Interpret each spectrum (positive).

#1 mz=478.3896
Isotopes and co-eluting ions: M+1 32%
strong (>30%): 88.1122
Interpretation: Best ion formula, uncertain: C29H52NO4+. (p = 0.71). Retention 11.1 min. Collision energy 30.

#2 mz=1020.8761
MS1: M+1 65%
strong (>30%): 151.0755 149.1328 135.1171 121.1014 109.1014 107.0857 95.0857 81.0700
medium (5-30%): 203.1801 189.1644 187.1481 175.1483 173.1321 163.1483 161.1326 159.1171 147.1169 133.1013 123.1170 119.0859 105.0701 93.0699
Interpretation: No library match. No formula scored well. Fragments with one fitting formula: 151.0755 C9H11O2+, 95.0857 C7H11+, 81.0700 C6H9+. Retention 11.1 min. Collision energy 30.

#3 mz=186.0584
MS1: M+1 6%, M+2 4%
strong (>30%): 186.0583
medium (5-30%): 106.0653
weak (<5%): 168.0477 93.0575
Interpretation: Best ion formula, uncertain: C8H12NO2S+. This spectrum alone may not be enough to confirm it. (p = 0.82). Retention 11.1 min. Collision energy 30.

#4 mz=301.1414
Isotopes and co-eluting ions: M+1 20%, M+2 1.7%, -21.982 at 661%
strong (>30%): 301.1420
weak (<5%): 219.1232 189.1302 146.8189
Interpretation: Best ion formula, uncertain: C16H22NaO4+. This scan alone may not settle the call. Retention 11.1 min. Collision energy 30.

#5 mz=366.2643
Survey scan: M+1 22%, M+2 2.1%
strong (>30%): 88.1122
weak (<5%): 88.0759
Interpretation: Best ion formula, uncertain: C21H36NO4+. (p = 0.90). Retention 11.1 min. Collision energy 30.

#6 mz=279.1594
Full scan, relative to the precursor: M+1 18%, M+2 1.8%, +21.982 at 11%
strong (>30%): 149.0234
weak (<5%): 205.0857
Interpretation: [M+H]+ of C16H22O4; a weak lead is Dibutyl phthalate, CCCCOC(=O)c1ccccc1C(=O)OCCCC or something close to it. (p = 0.57). Retention 11.2 min. Collision energy 30.
Possible structures for C16H22O4 [M+H]+ (probability): Dibutyl phthalate, CCCCOC(=O)c1ccccc1C(=O)OCCCC: 44%; Diisobutyl phthalate, CC(C)COC(=O)c1ccccc1C(=O)OCC(C)C: 5%; Octyl hydrogen phthalate, CCCCCCCCOC(=O)c1ccccc1C(=O)O: 4%; not listed: 47%

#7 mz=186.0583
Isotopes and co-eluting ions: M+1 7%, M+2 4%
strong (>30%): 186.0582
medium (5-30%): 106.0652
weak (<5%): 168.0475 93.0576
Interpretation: Best ion formula, uncertain: C8H12NO2S+. This spectrum alone may not be enough to confirm it. (p = 0.67). Retention 11.2 min. Collision energy 30.

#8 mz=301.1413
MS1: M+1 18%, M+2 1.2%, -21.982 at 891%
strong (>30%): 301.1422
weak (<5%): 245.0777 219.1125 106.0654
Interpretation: Best ion formula, uncertain: C16H22NaO4+. This scan alone may not settle the call. Retention 11.2 min. Collision energy 30.

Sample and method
Sample origin: Arabidopsis thaliana
MS platform: Thermo Q Exactive HF hybrid Orbitrap
Run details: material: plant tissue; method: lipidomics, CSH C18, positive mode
Dataset: Arabidopsis Nit1 knockout metabolomics
